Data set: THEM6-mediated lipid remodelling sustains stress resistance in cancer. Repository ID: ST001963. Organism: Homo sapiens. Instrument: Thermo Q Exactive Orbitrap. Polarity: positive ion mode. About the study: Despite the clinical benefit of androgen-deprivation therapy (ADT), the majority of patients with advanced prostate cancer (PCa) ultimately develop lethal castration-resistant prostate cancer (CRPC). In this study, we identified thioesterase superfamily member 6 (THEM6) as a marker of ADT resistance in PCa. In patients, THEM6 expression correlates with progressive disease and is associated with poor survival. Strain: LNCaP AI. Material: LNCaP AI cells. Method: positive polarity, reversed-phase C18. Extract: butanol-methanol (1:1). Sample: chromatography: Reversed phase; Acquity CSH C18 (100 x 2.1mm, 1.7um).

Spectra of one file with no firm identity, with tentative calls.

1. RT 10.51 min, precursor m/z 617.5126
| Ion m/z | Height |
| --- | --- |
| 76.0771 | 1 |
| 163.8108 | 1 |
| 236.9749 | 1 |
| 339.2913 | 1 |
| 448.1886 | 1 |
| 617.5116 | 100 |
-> The ion is C37H70NaO5+. Another ion of the same compound would help confirm this.

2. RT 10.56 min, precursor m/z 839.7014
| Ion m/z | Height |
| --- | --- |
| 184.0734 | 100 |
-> C49H96N2O6P+; most likely C49H95N2O6P as [M+H]+. No structure assigned. Likely class: Sphingolipids.
Peak formulas, by exact mass: 184.0734: C5H15NO4P+

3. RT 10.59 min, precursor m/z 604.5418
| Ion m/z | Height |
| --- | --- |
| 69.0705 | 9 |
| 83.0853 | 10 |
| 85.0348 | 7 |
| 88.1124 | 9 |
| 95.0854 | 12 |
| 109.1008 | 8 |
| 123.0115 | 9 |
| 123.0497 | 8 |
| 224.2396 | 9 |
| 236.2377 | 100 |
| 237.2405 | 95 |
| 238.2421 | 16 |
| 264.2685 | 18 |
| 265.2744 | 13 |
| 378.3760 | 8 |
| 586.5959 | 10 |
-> Fragments with one fitting formula: 109.1008 C8H13+, 95.0854 C7H11+, 88.1124 C5H14N+, 83.0853 C6H11+, 69.0705 C5H9+.

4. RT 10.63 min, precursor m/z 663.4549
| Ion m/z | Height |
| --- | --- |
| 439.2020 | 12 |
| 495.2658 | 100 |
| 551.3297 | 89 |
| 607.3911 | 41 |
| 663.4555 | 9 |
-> [M+H]+ of C42H63O4P, probably Tris(2,4-di-tert-butylphenyl)phosphate, CC(C)(C)c1ccc(OP(=O)(Oc2ccc(C(C)(C)C)cc2C(C)(C)C)Oc2ccc(C(C)(C)C)cc2C(C)(C)C)c(C(C)(C)C)c1. Likely class: Organic phosphoric acids and derivatives.
Peak formulas, by exact mass: 439.2020: C26H32O4P+; 495.2658: C30H40O4P+; 551.3297: C34H48O4P+; 607.3911: C38H56O4P+ (loss of C4H8); 663.4555: C42H64O4P+ precursor
Candidates for C42H63O4P [M+H]+, with the chance of each: Tris(2,4-di-tert-butylphenyl)phosphate, CC(C)(C)c1ccc(OP(=O)(Oc2ccc(C(C)(C)C)cc2C(C)(C)C)Oc2ccc(C(C)(C)C)cc2C(C)(C)C)c(C(C)(C)C)c1, p=0.80; tris(3,5-ditert-butylphenyl) phosphate, CC(C)(C)c1cc(OP(=O)(Oc2cc(C(C)(C)C)cc(C(C)(C)C)c2)Oc2cc(C(C)(C)C)cc(C(C)(C)C)c2)cc(C(C)(C)C)c1, p=0.04; other, p=0.16

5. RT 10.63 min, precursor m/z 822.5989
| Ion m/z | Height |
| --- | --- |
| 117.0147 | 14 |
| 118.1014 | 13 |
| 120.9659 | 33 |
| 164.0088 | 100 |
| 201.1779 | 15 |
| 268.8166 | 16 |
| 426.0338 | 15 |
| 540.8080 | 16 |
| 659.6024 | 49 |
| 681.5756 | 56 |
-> The ion is C45H86NNaO8P+. Another ion of the same compound would help confirm this.

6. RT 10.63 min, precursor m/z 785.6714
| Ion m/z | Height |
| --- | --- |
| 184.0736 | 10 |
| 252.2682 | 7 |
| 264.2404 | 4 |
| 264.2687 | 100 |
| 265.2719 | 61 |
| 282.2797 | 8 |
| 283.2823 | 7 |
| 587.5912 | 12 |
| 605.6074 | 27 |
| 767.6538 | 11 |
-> The ion is C46H90NO8+. The selected precursor is its M+1 isotope peak.

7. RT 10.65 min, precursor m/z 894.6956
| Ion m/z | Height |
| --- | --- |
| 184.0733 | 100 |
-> C52H97NO8P+; most likely C52H96NO8P as [M+H]+. No structure assigned. Likely class: Glycerophospholipids.
Peak formulas, by exact mass: 184.0733: C5H15NO4P+

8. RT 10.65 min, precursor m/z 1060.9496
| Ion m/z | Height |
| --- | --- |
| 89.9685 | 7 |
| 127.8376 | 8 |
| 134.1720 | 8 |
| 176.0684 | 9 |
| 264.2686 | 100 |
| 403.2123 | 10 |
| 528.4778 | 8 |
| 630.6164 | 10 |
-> A weak lead: HexCer 60:3;O2, C66H125NO8, [M+H]+.
Peak formulas, by exact mass: 264.2686: C18H34N+; 403.2123: C23H31O6+; 630.6164: C42H80NO2+
